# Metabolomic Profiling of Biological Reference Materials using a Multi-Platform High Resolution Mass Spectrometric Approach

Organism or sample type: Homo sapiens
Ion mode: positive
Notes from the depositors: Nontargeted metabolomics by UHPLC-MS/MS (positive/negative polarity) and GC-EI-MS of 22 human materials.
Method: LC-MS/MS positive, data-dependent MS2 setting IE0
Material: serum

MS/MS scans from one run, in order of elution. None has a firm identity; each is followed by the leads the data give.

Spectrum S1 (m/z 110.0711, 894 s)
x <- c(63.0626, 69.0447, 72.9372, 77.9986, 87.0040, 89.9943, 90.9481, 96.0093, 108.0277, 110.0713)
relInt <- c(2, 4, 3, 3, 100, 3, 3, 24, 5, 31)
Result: Tentative composition C5H8N3+. A better scan would help confirm this. Some main peaks are unassigned, so the spectrum may be mixed.

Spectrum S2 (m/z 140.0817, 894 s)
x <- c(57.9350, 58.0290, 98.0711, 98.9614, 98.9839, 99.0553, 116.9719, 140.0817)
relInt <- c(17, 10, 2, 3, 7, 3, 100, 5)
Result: Ion C6H10N3O+, likely [M+H]+ of C6H9N3O; structure open. Some main peaks are unassigned, so the spectrum may be mixed.

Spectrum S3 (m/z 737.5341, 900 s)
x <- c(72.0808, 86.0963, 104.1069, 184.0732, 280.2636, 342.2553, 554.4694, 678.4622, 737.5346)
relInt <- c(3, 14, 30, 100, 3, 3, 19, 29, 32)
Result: Mass differences fit C3H9N to 678.4622. By mass alone: 104.1069 C5H14NO+, 86.0963 C5H12N+. Often a marker: 104.1069 (choline); isomers are possible.

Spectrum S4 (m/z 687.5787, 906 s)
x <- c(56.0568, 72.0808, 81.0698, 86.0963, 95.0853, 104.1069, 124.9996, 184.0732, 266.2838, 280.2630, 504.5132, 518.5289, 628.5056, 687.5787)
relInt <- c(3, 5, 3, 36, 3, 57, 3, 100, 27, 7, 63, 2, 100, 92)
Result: Probably SM 34:0;O2, C39H81N2O6P, as [M+H-H2O]+. Confidence 0.83.
Peak assignments: 72.0808: C4H10N+ | 86.0963: C5H12N+ | 104.1069: C5H14NO+ | 184.0732: C5H15NO4P+ | 266.2838: C18H36N+ | 280.2630: C18H34NO+ | 504.5132: C34H66NO+ | 628.5056: C36H71NO5P+ | 687.5787: C39H80N2O5P+ precursor

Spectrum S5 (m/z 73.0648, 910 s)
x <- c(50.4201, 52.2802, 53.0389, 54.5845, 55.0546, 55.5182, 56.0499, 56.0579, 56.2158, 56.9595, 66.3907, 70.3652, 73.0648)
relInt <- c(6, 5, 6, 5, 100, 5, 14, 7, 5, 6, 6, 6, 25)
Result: Ion C4H9O+, likely [M+H]+ of C4H8O; structure open. Class: Organooxygen compounds. Confidence 0.94.
Peak assignments: 55.0546: C4H7+ | 73.0648: C4H9O+ precursor
Candidates for C4H8O [M+H]+, with the chance of each: 2-methylpropanal, CC(C)C=O 29% | Butanone, CCC(C)=O 16% | Butanal, CCCC=O 14% | none of these 41%

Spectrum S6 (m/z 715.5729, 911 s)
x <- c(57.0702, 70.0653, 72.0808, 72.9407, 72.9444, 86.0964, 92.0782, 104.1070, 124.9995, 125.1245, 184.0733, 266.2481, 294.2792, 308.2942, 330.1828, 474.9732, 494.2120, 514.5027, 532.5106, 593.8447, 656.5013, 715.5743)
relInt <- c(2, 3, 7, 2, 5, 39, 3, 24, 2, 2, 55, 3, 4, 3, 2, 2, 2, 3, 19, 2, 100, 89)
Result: Probably SM 35:2;O2, C40H79N2O6P, as [M+H]+. Confidence 0.85.
Peak assignments: 72.0808: C4H10N+ | 86.0964: C5H12N+ | 104.1070: C5H14NO+ | 184.0733: C5H15NO4P+ | 294.2792: C19H36NO+ | 656.5013: C37H71NO6P+ | 715.5743: C40H80N2O6P+ precursor

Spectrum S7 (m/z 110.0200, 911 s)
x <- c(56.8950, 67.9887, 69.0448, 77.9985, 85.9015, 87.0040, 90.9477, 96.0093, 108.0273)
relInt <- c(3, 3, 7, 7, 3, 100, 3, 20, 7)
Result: Probably not a sample metabolite as such: magnesium adduct ion, MgC2H4N3O+. Confidence 0.92.

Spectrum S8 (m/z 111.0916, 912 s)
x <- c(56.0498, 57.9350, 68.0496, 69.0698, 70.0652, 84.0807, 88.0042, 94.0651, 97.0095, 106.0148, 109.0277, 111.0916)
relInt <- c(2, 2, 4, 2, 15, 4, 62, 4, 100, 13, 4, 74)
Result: Ion formula C6H11N2+; adduct and structure open. A better scan would help confirm this. Some main peaks are unassigned, so the spectrum may be mixed.

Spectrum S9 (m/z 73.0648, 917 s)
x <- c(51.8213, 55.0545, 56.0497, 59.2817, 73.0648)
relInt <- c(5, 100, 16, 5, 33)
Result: Ion C4H9O+, likely [M+H]+ of C4H8O; structure open. Class: Organooxygen compounds. Confidence 0.95.
Peak assignments: 55.0545: C4H7+ | 73.0648: C4H9O+ precursor
Candidates for C4H8O [M+H]+, with the chance of each: 2-methylpropanal, CC(C)C=O 29% | Butanone, CCC(C)=O 16% | Butanal, CCCC=O 14% | none of these 41%

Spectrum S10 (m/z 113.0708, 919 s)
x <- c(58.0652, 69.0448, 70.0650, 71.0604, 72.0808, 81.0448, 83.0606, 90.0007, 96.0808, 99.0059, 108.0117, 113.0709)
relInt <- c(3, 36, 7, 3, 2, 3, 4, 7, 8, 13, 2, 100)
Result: Ion C5H9N2O+, likely [M+H]+ of C5H8N2O; structure open. Confidence 0.88.
Peak assignments: 58.0652: C3H8N+ | 69.0448: C3H5N2+ | 70.0650: C4H8N+ | 71.0604: C3H7N2+ | 81.0448: C4H5N2+ | 83.0606: C4H7N2+ | 113.0709: C5H9N2O+ precursor
Candidates for C5H8N2O [M+H]+, with the chance of each: OCCn1ccnc1 45% | none of these 55%

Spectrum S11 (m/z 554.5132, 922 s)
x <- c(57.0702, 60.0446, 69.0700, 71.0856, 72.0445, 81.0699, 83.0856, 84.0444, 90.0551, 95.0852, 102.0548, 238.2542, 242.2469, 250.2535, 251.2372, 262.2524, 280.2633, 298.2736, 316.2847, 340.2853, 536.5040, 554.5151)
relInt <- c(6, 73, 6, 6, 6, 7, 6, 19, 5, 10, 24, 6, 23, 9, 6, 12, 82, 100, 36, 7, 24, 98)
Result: Probably Cer 34:1;O3, C34H67NO4, as [M+H]+. Confidence 0.74.
Peak assignments: 57.0702: C4H9+ | 60.0446: C2H6NO+ | 69.0700: C5H9+ | 71.0856: C5H11+ | 72.0445: C3H6NO+ | 81.0699: C6H9+ | 83.0856: C6H11+ | 84.0444: C4H6NO+ | 90.0551: C3H8NO2+ | 95.0852: C7H11+ | 102.0548: C4H8NO2+ | 242.2469: C15H32NO+ | 250.2535: C17H32N+ | 251.2372: C17H31O+ | 262.2524: C18H32N+ | 280.2633: C18H34NO+ | 298.2736: C18H36NO2+ | 316.2847: C18H38NO3+ | 340.2853: C20H38NO3+ | 536.5040: C34H66NO3+ | 554.5151: C34H68NO4+ precursor

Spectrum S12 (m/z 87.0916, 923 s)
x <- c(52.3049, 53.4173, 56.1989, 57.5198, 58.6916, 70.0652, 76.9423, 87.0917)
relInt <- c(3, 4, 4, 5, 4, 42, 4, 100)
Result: Ion C4H11N2+, likely [M+H]+ of C4H10N2; structure open. Confidence 0.76.
Peak assignments: 70.0652: C4H8N+ | 87.0917: C4H11N2+ precursor

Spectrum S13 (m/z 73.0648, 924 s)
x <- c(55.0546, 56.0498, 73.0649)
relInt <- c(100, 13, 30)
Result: Ion C4H9O+, likely [M+H]+ of C4H8O; structure open. Class: Organooxygen compounds. Confidence 0.95.
Peak assignments: 55.0546: C4H7+ | 73.0649: C4H9O+ precursor
Candidates for C4H8O [M+H]+, with the chance of each: 2-methylpropanal, CC(C)C=O 29% | Butanone, CCC(C)=O 16% | Butanal, CCCC=O 14% | none of these 41%

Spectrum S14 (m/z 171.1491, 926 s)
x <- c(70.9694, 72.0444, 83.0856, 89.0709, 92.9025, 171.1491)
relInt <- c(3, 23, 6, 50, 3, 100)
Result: [M+H]+ of C9H18N2O; a weak lead is 3-Cyclohexyl-1,1-dimethylurea, CN(C)C(=O)NC1CCCCC1 or something close to it. Confidence 0.58.
Peak assignments: 72.0444: C3H6NO+ | 83.0856: C6H11+ | 89.0709: C3H9N2O+ | 171.1491: C9H19N2O+ precursor
Candidates for C9H18N2O [M+H]+, with the chance of each: 3-Cyclohexyl-1,1-dimethylurea, CN(C)C(=O)NC1CCCCC1 33% | none of these 67%

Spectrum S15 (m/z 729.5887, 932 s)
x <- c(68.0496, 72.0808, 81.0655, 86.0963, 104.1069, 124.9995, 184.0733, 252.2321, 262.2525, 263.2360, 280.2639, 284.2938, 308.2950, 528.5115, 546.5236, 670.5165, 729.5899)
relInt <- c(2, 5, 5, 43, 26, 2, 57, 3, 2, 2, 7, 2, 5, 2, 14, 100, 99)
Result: Probably SM 36:2;O2, C41H81N2O6P, as [M+H]+. Confidence 0.89.
Peak assignments: 72.0808: C4H10N+ | 86.0963: C5H12N+ | 104.1069: C5H14NO+ | 184.0733: C5H15NO4P+ | 280.2639: C18H34NO+ | 308.2950: C20H38NO+ | 546.5236: C36H68NO2+ | 670.5165: C38H73NO6P+ | 729.5899: C41H82N2O6P+ precursor
